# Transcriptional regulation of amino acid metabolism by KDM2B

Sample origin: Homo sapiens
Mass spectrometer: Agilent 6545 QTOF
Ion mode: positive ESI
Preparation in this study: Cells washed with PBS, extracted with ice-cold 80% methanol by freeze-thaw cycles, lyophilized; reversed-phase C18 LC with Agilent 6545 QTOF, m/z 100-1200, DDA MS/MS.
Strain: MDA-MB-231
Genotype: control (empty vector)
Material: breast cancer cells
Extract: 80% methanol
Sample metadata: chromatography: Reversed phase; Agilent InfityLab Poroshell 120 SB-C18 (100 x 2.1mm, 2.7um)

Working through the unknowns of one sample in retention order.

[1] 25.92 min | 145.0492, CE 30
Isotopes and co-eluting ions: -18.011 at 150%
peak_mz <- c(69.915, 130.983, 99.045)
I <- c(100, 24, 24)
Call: Best ion formula, uncertain: C6H9O4+. Some main peaks are unassigned, so the spectrum may be mixed.

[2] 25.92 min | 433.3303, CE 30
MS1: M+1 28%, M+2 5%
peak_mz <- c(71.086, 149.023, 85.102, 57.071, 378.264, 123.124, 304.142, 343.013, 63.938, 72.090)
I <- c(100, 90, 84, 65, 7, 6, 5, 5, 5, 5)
ion <- c("C5H11+", "C8H5O3+", "C6H13+", "C4H9+", NA, NA, NA, NA, NA, NA)
Call: Best ion formula, uncertain: C27H45O4+. This spectrum alone may not be enough to confirm it. Estimated probability 0.82.

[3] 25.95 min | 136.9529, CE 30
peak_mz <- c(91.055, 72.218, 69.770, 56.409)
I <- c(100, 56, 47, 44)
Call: Likely iron adduct ion: FeCH5O4+. This scan alone may not settle the call. Estimated probability 0.93.
